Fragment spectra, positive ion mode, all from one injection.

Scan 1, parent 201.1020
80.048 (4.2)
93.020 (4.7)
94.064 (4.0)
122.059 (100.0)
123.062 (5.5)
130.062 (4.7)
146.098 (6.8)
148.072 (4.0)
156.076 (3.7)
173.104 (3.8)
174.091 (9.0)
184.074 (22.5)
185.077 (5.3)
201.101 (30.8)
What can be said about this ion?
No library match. Tentative formulas, best first: C12H13N2O+ 0.95. The first would be C12H12N2O as [M+H]+. Under C12H13N2O+: assigned ions: 184.074 C12H10NO+, 174.091 C11H12NO+, 122.059 C7H8NO+. Retention 2.8 min.

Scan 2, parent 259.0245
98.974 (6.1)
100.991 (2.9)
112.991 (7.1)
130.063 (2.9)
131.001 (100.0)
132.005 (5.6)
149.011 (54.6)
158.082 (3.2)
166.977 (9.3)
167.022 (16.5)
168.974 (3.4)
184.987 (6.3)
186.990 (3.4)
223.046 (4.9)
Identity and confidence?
Likely metal adduct ion. Estimated probability 0.82. Retention 2.8 min.

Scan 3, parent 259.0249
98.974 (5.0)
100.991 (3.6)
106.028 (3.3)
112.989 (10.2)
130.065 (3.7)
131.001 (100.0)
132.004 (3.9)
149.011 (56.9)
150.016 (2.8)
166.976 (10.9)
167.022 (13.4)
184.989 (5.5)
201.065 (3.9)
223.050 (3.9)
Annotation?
Likely metal adduct ion. Estimated probability 0.82. Retention 2.9 min.

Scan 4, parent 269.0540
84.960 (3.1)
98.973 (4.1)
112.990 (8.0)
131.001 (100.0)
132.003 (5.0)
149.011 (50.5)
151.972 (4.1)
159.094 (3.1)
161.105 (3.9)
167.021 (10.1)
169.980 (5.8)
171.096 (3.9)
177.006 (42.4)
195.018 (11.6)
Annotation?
Likely metal adduct ion. Estimated probability 0.70. Retention 3.0 min.

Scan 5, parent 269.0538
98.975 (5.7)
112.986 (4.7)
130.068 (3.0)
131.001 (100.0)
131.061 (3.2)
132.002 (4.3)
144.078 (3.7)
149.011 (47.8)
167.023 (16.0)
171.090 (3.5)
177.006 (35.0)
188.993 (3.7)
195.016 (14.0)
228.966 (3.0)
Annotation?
Likely metal adduct ion. Estimated probability 0.70. Retention 3.0 min.

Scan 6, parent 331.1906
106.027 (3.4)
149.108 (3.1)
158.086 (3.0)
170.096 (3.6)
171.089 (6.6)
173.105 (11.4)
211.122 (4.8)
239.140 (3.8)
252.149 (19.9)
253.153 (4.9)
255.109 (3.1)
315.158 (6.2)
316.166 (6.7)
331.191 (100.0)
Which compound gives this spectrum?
Best ion formula, uncertain: C21H23N4+. Estimated probability 0.54. Retention 3.0 min.
Peak assignments: 106.027 = C4H2N4+•; 170.096 = C12H12N+; 211.122 = C14H15N2+; 239.140 = C15H17N3+•; 252.149 = C16H18N3+; 315.158 = C20H19N4+; 316.166 = C20H20N4+•; 331.191 = precursor
Chance of each structure for C21H22N4 [M+H]+: 0.15 CCc1cc2c(cc1CC)-n1c(C)cnc1CN=C2c1ccccn1; 0.04 c1ccc(-c2cnc3n2CC2CN(Cc4ccncc4)CC2C3)cc1; 0.81 none of these

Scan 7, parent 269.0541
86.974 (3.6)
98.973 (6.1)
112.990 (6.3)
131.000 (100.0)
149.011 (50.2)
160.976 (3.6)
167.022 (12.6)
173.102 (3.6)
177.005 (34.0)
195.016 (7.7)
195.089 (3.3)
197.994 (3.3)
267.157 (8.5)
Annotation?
Likely metal adduct ion. Estimated probability 0.70. Retention 3.0 min.

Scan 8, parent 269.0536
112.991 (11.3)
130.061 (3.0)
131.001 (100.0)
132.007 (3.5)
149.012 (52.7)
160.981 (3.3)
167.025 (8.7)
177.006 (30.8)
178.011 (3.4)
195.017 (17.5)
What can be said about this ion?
Likely metal adduct ion. Estimated probability 0.70. Retention 3.1 min.

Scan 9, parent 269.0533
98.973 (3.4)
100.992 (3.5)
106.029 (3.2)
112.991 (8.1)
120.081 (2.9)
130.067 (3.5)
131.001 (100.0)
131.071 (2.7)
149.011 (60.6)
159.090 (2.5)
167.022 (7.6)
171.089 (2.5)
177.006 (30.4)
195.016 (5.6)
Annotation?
Likely metal adduct ion. Estimated probability 0.70. Retention 3.1 min.

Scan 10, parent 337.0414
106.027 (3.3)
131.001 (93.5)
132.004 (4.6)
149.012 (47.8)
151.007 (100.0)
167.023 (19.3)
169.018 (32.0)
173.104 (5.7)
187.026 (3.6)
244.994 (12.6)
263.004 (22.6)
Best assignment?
Likely metal adduct ion. Estimated probability 0.69. Retention 3.2 min.

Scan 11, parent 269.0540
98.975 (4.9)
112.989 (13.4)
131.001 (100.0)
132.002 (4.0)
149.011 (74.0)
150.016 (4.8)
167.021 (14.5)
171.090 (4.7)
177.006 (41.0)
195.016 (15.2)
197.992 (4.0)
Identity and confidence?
Likely metal adduct ion. Estimated probability 0.70. Retention 3.3 min.

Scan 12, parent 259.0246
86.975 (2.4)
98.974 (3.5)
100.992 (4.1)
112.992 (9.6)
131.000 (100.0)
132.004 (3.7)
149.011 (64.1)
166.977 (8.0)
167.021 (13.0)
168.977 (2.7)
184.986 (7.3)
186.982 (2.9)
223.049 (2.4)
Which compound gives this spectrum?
Likely metal adduct ion. Estimated probability 0.82. Retention 3.4 min.

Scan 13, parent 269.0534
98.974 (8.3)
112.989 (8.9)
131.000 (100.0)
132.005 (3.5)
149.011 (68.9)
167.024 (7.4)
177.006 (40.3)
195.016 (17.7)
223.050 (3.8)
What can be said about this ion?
Likely metal adduct ion. Estimated probability 0.70. Retention 3.5 min.

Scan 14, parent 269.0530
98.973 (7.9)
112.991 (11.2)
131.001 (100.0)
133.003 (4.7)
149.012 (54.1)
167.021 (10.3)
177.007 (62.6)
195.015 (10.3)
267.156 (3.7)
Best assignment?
Likely metal adduct ion. Estimated probability 0.70. Retention 3.6 min.

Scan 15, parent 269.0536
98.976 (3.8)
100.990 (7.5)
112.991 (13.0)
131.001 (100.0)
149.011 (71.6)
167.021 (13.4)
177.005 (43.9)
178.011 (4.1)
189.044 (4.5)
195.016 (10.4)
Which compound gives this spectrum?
Likely metal adduct ion. Estimated probability 0.70. Retention 3.6 min.

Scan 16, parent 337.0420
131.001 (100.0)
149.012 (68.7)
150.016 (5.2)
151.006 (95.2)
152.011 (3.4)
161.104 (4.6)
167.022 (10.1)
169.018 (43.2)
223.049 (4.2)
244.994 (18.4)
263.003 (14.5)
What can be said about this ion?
Likely metal adduct ion. Estimated probability 0.69. Retention 3.7 min.

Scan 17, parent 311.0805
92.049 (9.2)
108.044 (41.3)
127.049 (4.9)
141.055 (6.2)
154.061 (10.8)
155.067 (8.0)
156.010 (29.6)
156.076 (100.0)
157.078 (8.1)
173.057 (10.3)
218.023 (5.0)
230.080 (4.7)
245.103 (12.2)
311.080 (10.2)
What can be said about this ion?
[M+H]+ of C12H14N4O4S, probably Sulfadimethoxine, COc1cc(NS(=O)(=O)c2ccc(N)cc2)nc(OC)n1. Class: Benzene and substituted derivatives. Estimated probability 0.78. Retention 3.9 min.
Peak assignments: 92.049 = C6H6N+ from *c1ccc(N)cc1; 108.044 = C6H6NO+; 127.049 = C5H7N2O2+; 141.055 = C7H9O3+; 154.061 = C6H8N3O2+ from *Nc1cc(OC)nc(OC)n1; 156.010 = C6H6NO2S+ from *S(=O)(=O)c1ccc(N)cc1; 156.076 = C6H10N3O2+ from *Nc1cc(OC)nc(OC)n1; 173.057 = C9H7N3O+•; 218.023 = C6H8N3O4S+ from *S(=O)(=O)Nc1cc(OC)nc(OC)n1; 245.103 = C12H13N4O2+; 311.080 = precursor
Chance of each structure for C12H14N4O4S [M+H]+: 0.78 Sulfadimethoxine, COc1cc(NS(=O)(=O)c2ccc(N)cc2)nc(OC)n1; 0.09 sulphamoprine, COc1cc(OC)nc(NS(=O)(=O)c2ccc(N)cc2)n1; 0.05 Sulfadoxine, COc1ncnc(NS(=O)(=O)c2ccc(N)cc2)c1OC; 0.08 none of these

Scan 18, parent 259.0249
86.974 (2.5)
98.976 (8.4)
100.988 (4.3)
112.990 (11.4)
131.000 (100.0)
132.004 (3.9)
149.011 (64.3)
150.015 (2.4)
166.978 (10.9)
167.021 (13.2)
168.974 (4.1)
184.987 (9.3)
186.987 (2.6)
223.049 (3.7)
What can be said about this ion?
Likely metal adduct ion. Estimated probability 0.82. Retention 3.9 min.

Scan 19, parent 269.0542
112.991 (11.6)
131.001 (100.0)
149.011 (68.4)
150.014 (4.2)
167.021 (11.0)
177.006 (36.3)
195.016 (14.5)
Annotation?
Likely metal adduct ion. Estimated probability 0.70. Retention 4.1 min.

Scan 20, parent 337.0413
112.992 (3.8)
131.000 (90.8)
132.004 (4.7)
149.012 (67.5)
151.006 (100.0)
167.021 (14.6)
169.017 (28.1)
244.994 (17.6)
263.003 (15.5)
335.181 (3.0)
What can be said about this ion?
Likely metal adduct ion. Estimated probability 0.69. Retention 4.3 min.

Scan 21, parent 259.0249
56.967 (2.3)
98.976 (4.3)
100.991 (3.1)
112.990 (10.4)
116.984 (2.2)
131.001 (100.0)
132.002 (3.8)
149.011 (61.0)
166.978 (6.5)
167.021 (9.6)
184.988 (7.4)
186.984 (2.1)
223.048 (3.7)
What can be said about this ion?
Likely metal adduct ion. Estimated probability 0.82. Retention 4.5 min.

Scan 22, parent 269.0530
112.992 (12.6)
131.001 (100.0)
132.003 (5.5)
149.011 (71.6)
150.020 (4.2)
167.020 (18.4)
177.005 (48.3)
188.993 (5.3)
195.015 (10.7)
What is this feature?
Likely metal adduct ion. Estimated probability 0.70. Retention 4.6 min.

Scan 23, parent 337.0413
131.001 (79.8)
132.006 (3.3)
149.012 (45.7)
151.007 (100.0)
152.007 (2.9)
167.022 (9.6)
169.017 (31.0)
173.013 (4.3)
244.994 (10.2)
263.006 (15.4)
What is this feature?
Likely metal adduct ion. Estimated probability 0.69. Retention 4.8 min.

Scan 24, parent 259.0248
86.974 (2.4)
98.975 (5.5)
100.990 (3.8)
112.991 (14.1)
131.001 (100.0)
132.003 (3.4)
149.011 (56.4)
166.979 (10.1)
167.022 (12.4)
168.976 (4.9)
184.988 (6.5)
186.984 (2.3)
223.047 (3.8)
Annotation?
Likely metal adduct ion. Estimated probability 0.82. Retention 5.0 min.

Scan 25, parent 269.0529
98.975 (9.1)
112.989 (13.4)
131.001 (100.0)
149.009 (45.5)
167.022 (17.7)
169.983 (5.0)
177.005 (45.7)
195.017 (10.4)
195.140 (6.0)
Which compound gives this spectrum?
Likely metal adduct ion. Estimated probability 0.70. Retention 5.0 min.

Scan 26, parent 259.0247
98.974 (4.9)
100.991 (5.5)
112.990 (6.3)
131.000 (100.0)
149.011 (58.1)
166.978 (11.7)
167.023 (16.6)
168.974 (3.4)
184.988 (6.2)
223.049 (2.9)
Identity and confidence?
Likely metal adduct ion. Estimated probability 0.82. Retention 5.1 min.

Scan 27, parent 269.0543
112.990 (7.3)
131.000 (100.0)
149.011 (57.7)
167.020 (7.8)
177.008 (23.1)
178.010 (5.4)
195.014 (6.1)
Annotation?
Likely metal adduct ion. Estimated probability 0.70. Retention 5.2 min.

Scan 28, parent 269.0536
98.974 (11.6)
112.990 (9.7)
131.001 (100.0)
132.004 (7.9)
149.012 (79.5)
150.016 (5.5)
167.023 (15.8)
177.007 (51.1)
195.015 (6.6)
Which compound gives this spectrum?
Likely metal adduct ion. Estimated probability 0.70. Retention 5.2 min.

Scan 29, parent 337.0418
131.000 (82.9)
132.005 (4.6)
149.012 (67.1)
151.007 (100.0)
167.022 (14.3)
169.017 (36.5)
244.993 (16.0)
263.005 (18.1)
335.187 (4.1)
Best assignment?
Likely metal adduct ion. Estimated probability 0.69. Retention 5.3 min.

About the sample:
Sample origin: Mus musculus
MS platform: maXis
Study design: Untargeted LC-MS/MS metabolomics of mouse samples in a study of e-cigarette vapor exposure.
This injection: extract: methanol; method: C18 reversed-phase UHPLC, positive mode, maXis Impact
Dataset: SEED - - E-cig
Repository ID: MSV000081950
